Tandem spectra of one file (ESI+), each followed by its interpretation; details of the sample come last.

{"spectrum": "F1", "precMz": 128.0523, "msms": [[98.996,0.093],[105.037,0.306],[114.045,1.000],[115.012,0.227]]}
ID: Ion formula C6H10NS+; adduct and structure open. This scan alone may not settle the call. Some main peaks are unassigned, so the spectrum may be mixed. Observed at 0.9 min.

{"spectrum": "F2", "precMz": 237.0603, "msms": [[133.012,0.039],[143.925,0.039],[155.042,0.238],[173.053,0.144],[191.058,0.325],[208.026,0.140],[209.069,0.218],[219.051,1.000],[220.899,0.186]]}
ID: Neutral losses: H2O to 219.051. Formula candidates: C9H9N4O4+, score 0.15; C9H17O3S2+, score 0.10. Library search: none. Observed at 0.8 min.

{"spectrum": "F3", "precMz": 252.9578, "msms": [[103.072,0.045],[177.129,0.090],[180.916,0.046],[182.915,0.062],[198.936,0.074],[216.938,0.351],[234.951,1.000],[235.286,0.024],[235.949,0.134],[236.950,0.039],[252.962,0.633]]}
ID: Reads as inorganic or metal-containing ion. Estimated probability 0.80. Observed at 1.0 min.

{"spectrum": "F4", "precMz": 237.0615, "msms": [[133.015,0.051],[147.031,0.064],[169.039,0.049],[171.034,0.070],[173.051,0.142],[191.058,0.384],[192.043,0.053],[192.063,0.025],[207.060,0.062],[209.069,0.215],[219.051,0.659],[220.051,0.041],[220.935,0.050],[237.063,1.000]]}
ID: Reads as metal adduct ion. This scan alone may not settle the call. Estimated probability 0.80. Observed at 0.9 min.

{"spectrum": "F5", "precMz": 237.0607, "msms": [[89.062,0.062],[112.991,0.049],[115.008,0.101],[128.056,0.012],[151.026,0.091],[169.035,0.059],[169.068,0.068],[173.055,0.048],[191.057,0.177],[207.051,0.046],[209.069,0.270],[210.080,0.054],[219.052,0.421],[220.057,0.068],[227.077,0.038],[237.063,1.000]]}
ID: Neutral losses: CH2O to 207.051. Formula candidates: C9H9N4O4+, score 0.81; C9H17O3S2+, score 0.19. If right, neutral C9H8N4O4, [M+H]+. Assuming C9H9N4O4+: peaks explained: 219.052 C9H7N4O3+, 209.069 C8H9N4O3+, 207.051 C8H7N4O3+, 191.057 C8H7N4O2+, 169.035 C5H5N4O3+, 151.026 C5H3N4O2+. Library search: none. Observed at 0.9 min.

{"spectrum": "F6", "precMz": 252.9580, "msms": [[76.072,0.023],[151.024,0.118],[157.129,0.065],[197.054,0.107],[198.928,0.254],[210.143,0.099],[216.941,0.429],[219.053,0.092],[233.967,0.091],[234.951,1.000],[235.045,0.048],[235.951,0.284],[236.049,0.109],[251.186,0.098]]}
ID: Reads as inorganic or metal-containing ion. Estimated probability 0.80. Observed at 1.0 min.

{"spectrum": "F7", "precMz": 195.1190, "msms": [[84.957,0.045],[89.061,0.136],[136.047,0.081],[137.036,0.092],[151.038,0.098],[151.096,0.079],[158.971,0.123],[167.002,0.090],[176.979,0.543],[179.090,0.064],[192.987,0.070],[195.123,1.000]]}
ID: Neutral losses: C3H9N to 136.047. By mass alone: 89.061 C4H9O2+. No confident formula. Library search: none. Observed at 0.9 min.

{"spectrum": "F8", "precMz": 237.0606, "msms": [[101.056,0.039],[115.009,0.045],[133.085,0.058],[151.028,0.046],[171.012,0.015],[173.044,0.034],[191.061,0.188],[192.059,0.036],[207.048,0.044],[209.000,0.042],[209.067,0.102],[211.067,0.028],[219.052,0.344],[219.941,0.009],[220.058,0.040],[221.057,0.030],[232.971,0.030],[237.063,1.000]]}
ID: Neutral losses: H2O to 219.052, CO to 209.067, CH2O to 207.048. No confident formula. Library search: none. Observed at 0.9 min.

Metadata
Source: Homo sapiens
MS platform: maXis
Preparation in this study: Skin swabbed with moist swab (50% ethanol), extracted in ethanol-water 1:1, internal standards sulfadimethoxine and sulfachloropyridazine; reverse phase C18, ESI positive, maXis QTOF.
Run details: clinical group: healthy; extract: ethanol-water 1:1; material: facial skin swab; method: C18 reverse phase, ESI positive, maXis
Data set: Shiseido skin samples
Keywords: skin, beauty products
